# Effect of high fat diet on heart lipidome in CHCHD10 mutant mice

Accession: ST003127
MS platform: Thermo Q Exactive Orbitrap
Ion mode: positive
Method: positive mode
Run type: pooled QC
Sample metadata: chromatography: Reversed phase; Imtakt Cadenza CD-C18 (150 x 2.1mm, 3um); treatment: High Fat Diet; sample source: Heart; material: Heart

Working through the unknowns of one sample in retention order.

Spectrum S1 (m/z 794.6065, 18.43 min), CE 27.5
strong (>30%): 184.0732 653.5408
medium (5-30%): 57.0703 [C4H9+] 67.0544 [C5H7+] 71.0856 [C5H11+] 79.0542 [C6H7+] 81.0699 [C6H9+] 85.1011 [C6H13+] 91.0542 [C7H7+] 93.0699 [C7H9+] 95.0855 [C7H11+] 109.1012 [C8H13+] 652.5371
weak (<5%): 69.0701 82.0732 83.0855 [C6H11+] 86.0964 92.0575 94.0733 96.0888 97.1012 [C7H13+] 105.0697 [C8H9+] 107.0853 110.1046 111.1167 117.0698 119.0854 [C9H11+] 120.0888 121.1010 123.1168 131.0854 [C10H11+] 132.0886 133.1010 145.1014 342.3082 651.5353
Which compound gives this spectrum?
Tentatively the lipid PC O-38:5 (C46H84NO7P, [M+H]+). (p = 0.58) The spectrum may be mixed.

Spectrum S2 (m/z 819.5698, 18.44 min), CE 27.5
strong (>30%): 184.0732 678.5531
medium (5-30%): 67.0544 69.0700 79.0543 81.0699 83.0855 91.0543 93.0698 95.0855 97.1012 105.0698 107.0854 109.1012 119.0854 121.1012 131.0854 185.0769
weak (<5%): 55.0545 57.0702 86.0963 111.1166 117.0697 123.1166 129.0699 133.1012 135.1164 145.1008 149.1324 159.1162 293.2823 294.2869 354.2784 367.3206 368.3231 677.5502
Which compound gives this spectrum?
Tentative composition C47H81NO8P+. The selected precursor is its M+1 isotope peak. (p = 0.77)

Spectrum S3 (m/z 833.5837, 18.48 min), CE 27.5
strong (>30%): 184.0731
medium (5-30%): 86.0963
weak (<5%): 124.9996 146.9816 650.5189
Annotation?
Composition C46H84NNaO8P+; not identified further. Likely class: Glycerophospholipids. The selected precursor is its M+1 isotope peak. (p = 0.94)

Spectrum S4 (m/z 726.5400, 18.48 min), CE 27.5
strong (>30%): 57.0338 [C3H5O+] 57.0702 [C4H9+] 71.0856 [C5H11+] 85.1011 [C6H13+] 337.2730 [C21H37O3+]
medium (5-30%): 67.0544 [C5H7+] 69.0699 [C5H9+] 79.0544 [C6H7+] 81.0698 [C6H9+] 83.0854 [C6H11+] 91.0541 [C7H7+] 93.0699 [C7H9+] 95.0854 [C7H11+] 97.0648 [C6H9O+] 97.1012 [C7H13+] 99.1167 [C7H15+] 107.0855 [C8H11+] 109.1010 [C8H13+] 119.0855 [C9H11+] 121.1010 [C9H13+] 123.1165 [C9H15+] 133.1011 [C10H13+] 135.1165 [C10H15+] 292.2995 [C20H38N+] 390.2763 [C20H41NO4P+] 585.5226 [C39H69O3+]
weak (<5%): 55.0546 75.0441 [C3H7O2+] 113.1325 [C8H17+] 127.1478 147.1164 149.1324 161.1320 203.1798 [C15H23+] 330.2772 362.2766
Best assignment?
Probably PE O-36:4, C41H76NO7P, as [M+H]+. (p = 0.85)

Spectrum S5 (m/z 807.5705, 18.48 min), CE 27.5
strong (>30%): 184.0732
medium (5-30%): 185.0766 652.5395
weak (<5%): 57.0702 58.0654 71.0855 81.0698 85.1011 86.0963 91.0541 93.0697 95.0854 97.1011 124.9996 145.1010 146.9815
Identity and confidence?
Probably PC 38:6, C46H80NO8P, as [M+H]+. The selected precursor is its M+1 isotope peak. (p = 0.88)

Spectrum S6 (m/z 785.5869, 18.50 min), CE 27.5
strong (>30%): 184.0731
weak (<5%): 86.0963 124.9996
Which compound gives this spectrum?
Probably PC 36:3, C44H82NO8P, as [M+H]+. The selected precursor is its M+1 isotope peak. (p = 0.85)

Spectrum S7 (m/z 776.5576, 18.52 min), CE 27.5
strong (>30%): 81.0699 [C6H9+] 95.0854 [C7H11+] 387.2887 [C25H39O3+]
medium (5-30%): 55.0546 [C4H7+] 57.0703 [C4H9+] 67.0544 [C5H7+] 69.0335 [C4H5O+] 69.0700 [C5H9+] 79.0542 [C6H7+] 83.0855 [C6H11+] 91.0537 [C7H7+] 93.0699 [C7H9+] 97.0647 [C6H9O+] 97.1010 [C7H13+] 105.0698 [C8H9+] 107.0855 [C8H11+] 109.1011 [C8H13+] 117.0696 [C9H9+] 119.0855 [C9H11+] 121.1010 [C9H13+] 123.1162 [C9H15+] 131.0854 [C10H11+] 133.1011 [C10H13+] 135.1166 [C10H15+] 143.0852 [C11H11+] 145.1011 [C11H13+] 147.1170 [C11H15+] 159.1168 [C12H15+] 161.1321 [C12H17+] 184.0733 292.2992 [C20H38N+] 361.2731 [C23H37O3+] 385.2722 386.2763 390.2762 [C20H41NO4P+] 416.2907 [C22H43NO4P+]
Identity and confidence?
C45H79NO7P+; most likely C45H78NO7P as [M+H]+. No structure assigned. Likely class: Glycerophospholipids. (p = 0.98)

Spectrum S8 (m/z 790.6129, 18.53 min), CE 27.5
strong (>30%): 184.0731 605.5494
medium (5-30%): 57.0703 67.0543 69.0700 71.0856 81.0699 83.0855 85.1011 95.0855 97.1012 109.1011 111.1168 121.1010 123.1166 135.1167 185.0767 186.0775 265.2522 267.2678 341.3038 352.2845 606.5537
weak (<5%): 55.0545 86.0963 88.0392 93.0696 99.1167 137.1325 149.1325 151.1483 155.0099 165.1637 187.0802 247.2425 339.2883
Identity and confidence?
Small ions: 135.1167 C10H15+, 123.1166 C9H15+, 121.1010 C9H13+, 111.1168 C8H15+, 109.1011 C8H13+, 97.1012 C7H13+, 95.0855 C7H11+, 85.1011 C6H13+, 83.0855 C6H11+, 81.0699 C6H9+, 71.0856 C5H11+, 69.0700 C5H9+, 67.0543 C5H7+, 57.0703 C4H9+. The spectrum may be mixed.

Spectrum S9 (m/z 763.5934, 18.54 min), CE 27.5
strong (>30%): 184.0732 185.0767
medium (5-30%): 67.0544 [C5H7+] 79.0542 [C6H7+] 81.0699 [C6H9+] 93.0699 [C7H9+] 186.0776 378.2760 [C19H41NO4P+] 385.2733 [C25H37O3+] 386.2765
weak (<5%): 55.0546 60.0810 69.0700 83.0856 86.0964 [C5H12N+] 91.0542 [C7H7+] 95.0855 [C7H11+] 97.0646 105.0698 107.0854 109.1010 117.0699 119.0855 121.1011 131.0855 133.1009 135.1167 145.1011 147.1167 173.1321 187.0809 280.2996 281.3047 293.2831 294.2870 379.2789
Best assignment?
Tentative composition C41H84N2O8P+. (p = 0.68) The spectrum may be mixed.

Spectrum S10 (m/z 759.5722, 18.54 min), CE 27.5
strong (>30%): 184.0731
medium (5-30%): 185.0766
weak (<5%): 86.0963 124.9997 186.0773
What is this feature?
Probably PC 34:2, C42H80NO8P, as [M+H]+. The selected precursor is its M+1 isotope peak. (p = 0.88) The spectrum may be mixed.

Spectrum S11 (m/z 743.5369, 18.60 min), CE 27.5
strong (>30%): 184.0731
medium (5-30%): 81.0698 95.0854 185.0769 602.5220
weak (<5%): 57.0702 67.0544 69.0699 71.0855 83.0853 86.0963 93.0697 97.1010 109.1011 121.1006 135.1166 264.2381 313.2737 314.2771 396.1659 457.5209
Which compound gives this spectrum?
Tentative composition C41H77NO8P+. The selected precursor is its M+1 isotope peak. (p = 0.83)

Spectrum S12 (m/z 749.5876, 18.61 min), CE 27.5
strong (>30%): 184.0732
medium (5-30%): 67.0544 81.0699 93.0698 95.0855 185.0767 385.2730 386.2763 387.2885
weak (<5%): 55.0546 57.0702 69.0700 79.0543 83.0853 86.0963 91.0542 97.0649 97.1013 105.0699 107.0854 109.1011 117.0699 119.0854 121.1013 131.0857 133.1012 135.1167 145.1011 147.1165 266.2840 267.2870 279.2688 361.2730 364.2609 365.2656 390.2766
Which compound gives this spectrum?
Small ions: 95.0855 C7H11+, 93.0698 C7H9+, 81.0699 C6H9+, 67.0544 C5H7+.

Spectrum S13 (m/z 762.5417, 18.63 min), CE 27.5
strong (>30%): 184.0731
medium (5-30%): 185.0767 186.0774 385.2732 [C25H37O3+]
weak (<5%): 67.0544 79.0541 81.0698 86.0963 91.0542 93.0699 95.0853 107.0854 119.0855 121.1012 124.9997 131.0853 280.2995 378.2762
Identity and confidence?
Tentative composition C44H77NO7P+. Likely class: Glycerophospholipids. (p = 0.78) The spectrum may be mixed.

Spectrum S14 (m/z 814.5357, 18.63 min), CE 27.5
strong (>30%): 184.0732
medium (5-30%): 164.0081 [C2H8NNaO4P+] 185.0768 186.0776 673.5162
weak (<5%): 60.0810 86.0964 [C5H12N+] 120.9660 125.0000 651.5349
Which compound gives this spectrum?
Tentative composition C45H78NNaO8P+. Likely class: Glycerophospholipids. (p = 0.78) The spectrum may be mixed.

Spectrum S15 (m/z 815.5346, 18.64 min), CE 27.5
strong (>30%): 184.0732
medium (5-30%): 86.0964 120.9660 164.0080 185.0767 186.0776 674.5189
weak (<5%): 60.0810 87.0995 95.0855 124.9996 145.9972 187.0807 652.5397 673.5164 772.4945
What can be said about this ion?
Tentative composition C45H78NNaO8P+. The selected precursor is its M+1 isotope peak. (p = 0.71)

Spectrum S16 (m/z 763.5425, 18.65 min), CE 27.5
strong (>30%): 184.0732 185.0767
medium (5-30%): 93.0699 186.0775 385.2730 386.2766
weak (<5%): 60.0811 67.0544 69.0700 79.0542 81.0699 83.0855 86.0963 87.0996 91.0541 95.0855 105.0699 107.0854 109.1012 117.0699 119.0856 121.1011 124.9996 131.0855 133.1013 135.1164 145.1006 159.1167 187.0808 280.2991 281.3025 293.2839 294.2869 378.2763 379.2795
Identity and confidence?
Tentative composition C44H77NO7P+. The selected precursor is its M+1 isotope peak. (p = 0.63) The spectrum may be mixed.
